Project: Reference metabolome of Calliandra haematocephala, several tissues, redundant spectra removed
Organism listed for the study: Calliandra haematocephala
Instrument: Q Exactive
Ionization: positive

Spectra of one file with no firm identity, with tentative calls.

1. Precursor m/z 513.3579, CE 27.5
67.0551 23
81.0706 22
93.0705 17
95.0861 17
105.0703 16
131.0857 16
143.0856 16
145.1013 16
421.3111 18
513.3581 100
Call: Small ions: 145.1013 C11H13+, 143.0856 C11H11+, 131.0857 C10H11+, 105.0703 C8H9+, 95.0861 C7H11+, 93.0705 C7H9+. No confident formula. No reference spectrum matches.

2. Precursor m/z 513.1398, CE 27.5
91.0548 3
111.0444 4 C6H7O2+
119.0495 4
139.0390 100 C7H7O3+
147.0442 4
151.0392 2
163.0388 2
175.0392 5 C10H7O3+
207.0653 10 C11H11O4+
289.0706 3
Call: Ion C26H25O11+, likely [M+H]+ of C26H24O11; structure open. Estimated probability 0.86.
Candidates for C26H24O11 [M+H]+, with the chance of each: COc1cc(C=CC(=O)OC2Cc3c(O)cc(O)cc3OC2c2cc(O)c(O)c(O)c2)cc(OC)c1O (in silico) (15%) | not listed (85%)

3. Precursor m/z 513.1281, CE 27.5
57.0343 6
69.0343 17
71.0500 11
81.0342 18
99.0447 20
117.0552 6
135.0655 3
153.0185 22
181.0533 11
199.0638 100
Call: Small ions: 117.0552 C5H9O3+, 99.0447 C5H7O2+. No confident formula. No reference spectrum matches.

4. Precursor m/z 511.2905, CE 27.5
67.0551 96 C5H7+
79.0550 77 C6H7+
81.0706 100 C6H9+
91.0549 92 C7H7+
93.0705 73 C7H9+
105.0704 83 C8H9+
119.0859 69 C9H11+
275.2010 67 C18H27O2+
283.0629 74
349.2378 77 C21H33O4+
Call: Tentative composition C27H43O9+. Estimated probability 0.81.

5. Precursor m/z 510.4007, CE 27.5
57.0708 100 C4H9+
59.0500 35 C3H7O+
71.0863 85 C5H11+
73.0292 33 C3H5O2+
85.1019 70 C6H13+
89.0603 6 C4H9O2+
99.1175 12 C7H15+
117.0917 8 C6H13O2+
155.1796 9 C11H23+
213.2212 12 C14H29O+
Call: Ion C26H56NO8+, likely [M+NH4]+ of C26H52O8; structure open. Estimated probability 0.74.

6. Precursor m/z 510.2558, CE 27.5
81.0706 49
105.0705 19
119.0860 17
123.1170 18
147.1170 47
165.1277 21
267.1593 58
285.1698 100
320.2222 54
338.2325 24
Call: Small ions: 165.1277 C11H17O+, 147.1170 C11H15+, 123.1170 C9H15+, 119.0860 C9H11+, 105.0705 C8H9+. Tentative formulas, best first: C22H40NO12+, score 0.23. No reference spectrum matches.

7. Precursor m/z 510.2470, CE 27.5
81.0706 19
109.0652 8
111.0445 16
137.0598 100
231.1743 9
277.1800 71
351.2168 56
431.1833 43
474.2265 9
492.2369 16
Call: Losses from the precursor: H2O to 492.2369. Tentative formulas, best first: C22H41NO10P+, score 0.68; C27H37NNaO7+, score 0.28. If C22H41NO10P+: assigned ions: 492.2369 C22H39NO9P+, 474.2265 C22H37NO8P+, 431.1833 C20H32O8P+, 351.2168 C20H31O5+, 277.1800 C17H25O3+, 231.1743 C16H23O+, 137.0598 C8H9O2+, 111.0445 C6H7O2+, 109.0652 C7H9O+, 81.0706 C6H9+. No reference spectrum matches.

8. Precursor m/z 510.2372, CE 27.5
60.0453 27 C2H6NO+
93.0705 14 C7H9+
95.0862 13 C7H11+
107.0860 22 C8H11+
173.1328 16 C13H17+
241.1261 23 C13H21O2S+
294.1530 17
312.1630 62 C16H26NO3S+
330.1738 100 C16H28NO4S+
348.2746 21 C18H38NO5+
Call: Ion C22H40NO10S+, likely [M+H]+ of C22H39NO10S; structure open. Estimated probability 0.76.
